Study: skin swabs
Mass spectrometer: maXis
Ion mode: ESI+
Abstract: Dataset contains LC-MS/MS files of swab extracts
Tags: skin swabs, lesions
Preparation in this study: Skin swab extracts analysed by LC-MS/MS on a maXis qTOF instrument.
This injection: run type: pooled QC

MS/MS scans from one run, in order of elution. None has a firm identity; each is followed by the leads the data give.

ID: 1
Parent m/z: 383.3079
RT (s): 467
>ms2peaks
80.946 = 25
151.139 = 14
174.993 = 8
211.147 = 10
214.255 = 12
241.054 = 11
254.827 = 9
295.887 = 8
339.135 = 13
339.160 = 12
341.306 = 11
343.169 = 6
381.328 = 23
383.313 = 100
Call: Best ion formula, uncertain: C21H44NaO4+. This ion alone may not settle the call.

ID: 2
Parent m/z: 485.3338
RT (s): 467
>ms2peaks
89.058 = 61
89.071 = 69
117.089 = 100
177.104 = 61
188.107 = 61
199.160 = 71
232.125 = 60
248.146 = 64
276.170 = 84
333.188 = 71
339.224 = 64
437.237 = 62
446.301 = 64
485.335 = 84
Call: By mass alone: 89.071 C3H9N2O+, 89.058 C4H9O2+. No formula scored well. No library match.

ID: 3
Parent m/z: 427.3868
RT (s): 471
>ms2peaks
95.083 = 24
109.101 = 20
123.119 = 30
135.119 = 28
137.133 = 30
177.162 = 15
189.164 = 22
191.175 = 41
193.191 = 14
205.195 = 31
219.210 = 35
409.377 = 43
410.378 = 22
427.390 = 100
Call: Mass differences fit H2O to 409.377. By mass alone: 137.133 C10H17+. Tentative formulas, best first: C25H51N2O3+, score 0.46. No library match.

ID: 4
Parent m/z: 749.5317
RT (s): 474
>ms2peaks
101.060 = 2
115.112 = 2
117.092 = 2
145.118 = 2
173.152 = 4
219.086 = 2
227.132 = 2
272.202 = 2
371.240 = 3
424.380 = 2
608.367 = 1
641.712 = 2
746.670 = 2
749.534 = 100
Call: Best ion formula, uncertain: C38H78NaO12+. This ion alone may not settle the call.

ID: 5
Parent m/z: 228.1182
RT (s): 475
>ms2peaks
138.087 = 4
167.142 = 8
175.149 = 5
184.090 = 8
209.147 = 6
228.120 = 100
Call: Best ion formula, uncertain: C9H19NNaO4+. This ion alone may not settle the call.

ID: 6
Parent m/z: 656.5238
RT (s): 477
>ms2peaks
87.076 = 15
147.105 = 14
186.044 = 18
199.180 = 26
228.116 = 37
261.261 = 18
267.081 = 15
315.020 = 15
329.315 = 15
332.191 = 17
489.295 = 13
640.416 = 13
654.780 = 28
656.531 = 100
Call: Best ion formula, uncertain: C34H74NO10+. This scan alone may not settle the call. Much of the strong signal is not assigned to this ion.

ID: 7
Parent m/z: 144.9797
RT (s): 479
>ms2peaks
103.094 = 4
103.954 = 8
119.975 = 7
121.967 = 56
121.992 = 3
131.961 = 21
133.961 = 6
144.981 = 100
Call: Reads as inorganic or metal-containing ion. This scan alone may not settle the call. Confidence 0.67.

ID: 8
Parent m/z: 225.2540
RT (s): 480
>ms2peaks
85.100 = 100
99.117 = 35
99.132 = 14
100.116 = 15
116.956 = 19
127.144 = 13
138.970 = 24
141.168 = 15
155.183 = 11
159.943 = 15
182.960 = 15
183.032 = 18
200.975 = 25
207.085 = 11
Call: By mass alone: 85.100 C6H13+. No formula scored well. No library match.

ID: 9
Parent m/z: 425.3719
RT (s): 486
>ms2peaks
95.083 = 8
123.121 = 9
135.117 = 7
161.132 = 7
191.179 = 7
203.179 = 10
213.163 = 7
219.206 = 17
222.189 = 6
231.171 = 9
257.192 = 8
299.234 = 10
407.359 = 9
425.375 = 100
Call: Mass differences fit H2O to 407.359. Composition C30H49O+; not identified further. This scan alone may not settle the call.

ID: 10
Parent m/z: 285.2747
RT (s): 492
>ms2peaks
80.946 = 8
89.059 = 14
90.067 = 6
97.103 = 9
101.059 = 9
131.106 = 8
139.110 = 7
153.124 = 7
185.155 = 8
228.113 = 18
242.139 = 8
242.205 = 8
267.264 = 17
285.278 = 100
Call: Mass differences fit H2O to 267.264. By mass alone: 89.059 C4H9O2+. No formula scored well. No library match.

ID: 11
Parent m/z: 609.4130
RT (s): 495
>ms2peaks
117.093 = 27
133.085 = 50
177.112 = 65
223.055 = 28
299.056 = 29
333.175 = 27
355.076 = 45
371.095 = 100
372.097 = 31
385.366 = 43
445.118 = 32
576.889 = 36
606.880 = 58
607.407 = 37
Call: By mass alone: 117.093 C6H13O2+. No formula scored well. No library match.

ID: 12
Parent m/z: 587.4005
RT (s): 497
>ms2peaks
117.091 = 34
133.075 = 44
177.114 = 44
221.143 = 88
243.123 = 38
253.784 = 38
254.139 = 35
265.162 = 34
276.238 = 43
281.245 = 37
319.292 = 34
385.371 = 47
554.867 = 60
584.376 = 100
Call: No formula scored well. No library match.

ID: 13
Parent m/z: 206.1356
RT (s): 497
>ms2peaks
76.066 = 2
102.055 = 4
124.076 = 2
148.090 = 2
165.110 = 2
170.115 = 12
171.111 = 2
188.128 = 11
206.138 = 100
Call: Mass differences fit 2 H2O to 170.115. Peaks explained: 188.128 C9H18NO3+, 124.076 C7H10NO+, 102.055 C4H8NO2+. [M+H]+ of C9H19NO4, probably Dexpanthenol, CC(C)(CO)C(O)C(=O)NCCCO. Confidence 0.90.
Ranked candidates for C9H19NO4 [M+H]+: Dexpanthenol, CC(C)(CO)C(O)C(=O)NCCCO 0.90; other 0.10

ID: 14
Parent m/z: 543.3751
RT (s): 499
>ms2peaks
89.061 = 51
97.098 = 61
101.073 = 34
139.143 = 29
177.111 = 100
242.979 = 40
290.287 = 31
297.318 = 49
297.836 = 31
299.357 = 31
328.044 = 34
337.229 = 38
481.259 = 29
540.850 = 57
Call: By mass alone: 101.073 C4H9N2O+, 89.061 C4H9O2+. No formula scored well. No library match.

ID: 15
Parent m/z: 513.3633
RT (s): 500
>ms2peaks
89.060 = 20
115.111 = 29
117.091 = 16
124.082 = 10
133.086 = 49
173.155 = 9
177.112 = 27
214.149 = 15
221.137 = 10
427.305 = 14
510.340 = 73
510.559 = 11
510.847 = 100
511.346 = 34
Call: By mass alone: 89.060 C4H9O2+. No formula scored well. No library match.

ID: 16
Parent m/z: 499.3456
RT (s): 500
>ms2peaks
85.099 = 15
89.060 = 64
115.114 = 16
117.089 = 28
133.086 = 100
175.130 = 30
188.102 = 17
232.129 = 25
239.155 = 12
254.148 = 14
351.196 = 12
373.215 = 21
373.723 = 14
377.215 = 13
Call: By mass alone: 89.060 C4H9O2+. No formula scored well. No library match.

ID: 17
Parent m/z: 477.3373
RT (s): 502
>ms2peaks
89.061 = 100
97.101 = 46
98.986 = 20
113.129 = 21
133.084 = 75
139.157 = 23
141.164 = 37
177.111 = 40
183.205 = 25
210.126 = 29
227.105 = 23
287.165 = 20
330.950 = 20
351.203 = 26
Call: By mass alone: 141.164 C10H21+, 97.101 C7H13+, 89.061 C4H9O2+. No formula scored well. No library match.

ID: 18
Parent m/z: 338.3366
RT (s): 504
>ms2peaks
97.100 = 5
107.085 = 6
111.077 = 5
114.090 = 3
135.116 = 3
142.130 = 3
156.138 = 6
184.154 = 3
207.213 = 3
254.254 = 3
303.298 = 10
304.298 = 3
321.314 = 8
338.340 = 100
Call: Mass differences fit H2O + NH3 to 303.298. By mass alone: 97.100 C7H13+. No formula scored well. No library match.

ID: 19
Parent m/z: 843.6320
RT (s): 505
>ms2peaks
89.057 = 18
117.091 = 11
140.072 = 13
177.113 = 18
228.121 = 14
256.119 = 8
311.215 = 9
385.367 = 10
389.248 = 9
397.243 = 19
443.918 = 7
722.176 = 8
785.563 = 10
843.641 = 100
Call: Best ion formula, uncertain: C49H88NaO9+. The call may need more than this one scan.

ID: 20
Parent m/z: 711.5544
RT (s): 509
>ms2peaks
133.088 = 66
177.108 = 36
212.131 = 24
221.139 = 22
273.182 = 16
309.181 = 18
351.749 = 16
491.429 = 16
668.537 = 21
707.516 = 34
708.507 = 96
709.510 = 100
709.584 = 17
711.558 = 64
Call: Best ion formula, uncertain: C38H79O11+. This scan alone may not settle the call. Much of the strong signal is not assigned to this ion.

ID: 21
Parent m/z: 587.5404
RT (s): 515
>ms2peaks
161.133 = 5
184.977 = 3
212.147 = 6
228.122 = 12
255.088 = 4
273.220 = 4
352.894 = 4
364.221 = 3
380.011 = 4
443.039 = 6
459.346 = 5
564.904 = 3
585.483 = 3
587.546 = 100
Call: Composition C36H72N2NaO2+; not identified further. This ion alone may not settle the call.

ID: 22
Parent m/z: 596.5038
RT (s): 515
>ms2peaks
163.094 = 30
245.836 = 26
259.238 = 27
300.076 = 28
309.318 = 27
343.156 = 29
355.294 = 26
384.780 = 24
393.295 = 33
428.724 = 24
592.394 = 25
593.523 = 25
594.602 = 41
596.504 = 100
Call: Best ion formula, uncertain: C32H70NO8+. This scan alone may not settle the call. Much of the strong signal is not assigned to this ion.

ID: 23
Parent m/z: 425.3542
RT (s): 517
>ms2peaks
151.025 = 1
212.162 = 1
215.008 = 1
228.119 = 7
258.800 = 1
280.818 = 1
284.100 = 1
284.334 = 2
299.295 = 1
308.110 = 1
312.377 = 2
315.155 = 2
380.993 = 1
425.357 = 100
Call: Best ion formula, uncertain: C24H50NaO4+. This ion alone may not settle the call.

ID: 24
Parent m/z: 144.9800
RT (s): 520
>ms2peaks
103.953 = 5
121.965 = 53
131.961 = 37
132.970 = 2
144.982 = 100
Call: Reads as inorganic or metal-containing ion. Confidence 0.80.

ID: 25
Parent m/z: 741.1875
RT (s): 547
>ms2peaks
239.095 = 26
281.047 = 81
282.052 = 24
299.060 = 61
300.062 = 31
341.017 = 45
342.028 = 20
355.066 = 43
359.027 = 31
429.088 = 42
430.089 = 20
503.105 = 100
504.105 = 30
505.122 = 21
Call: Reads as siloxane background ion. This scan alone may not settle the call. Confidence 0.80.

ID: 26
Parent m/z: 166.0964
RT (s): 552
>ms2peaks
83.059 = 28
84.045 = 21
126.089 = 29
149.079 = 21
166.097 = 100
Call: Best ion formula, uncertain: C8H12N3O+. This scan alone may not settle the call.

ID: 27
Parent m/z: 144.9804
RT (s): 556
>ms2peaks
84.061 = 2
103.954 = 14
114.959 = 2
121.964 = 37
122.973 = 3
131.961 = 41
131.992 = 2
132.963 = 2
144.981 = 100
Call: Reads as inorganic or metal-containing ion. Confidence 0.80.

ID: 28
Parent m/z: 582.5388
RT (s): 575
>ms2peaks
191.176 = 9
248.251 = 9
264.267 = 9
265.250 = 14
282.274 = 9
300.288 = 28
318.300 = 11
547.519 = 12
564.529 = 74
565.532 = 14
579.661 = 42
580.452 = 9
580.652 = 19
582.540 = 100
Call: Mass differences fit H2O to 564.529. Likely formula C36H71NO4 ([M+H]+, ion C36H72NO4+). This scan alone may not settle the call. Confidence 0.76.

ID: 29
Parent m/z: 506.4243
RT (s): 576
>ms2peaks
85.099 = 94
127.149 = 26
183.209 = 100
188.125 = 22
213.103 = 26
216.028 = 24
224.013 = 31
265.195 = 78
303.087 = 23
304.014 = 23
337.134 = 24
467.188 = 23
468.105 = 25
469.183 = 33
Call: By mass alone: 127.149 C9H19+, 85.099 C6H13+. No formula scored well. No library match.
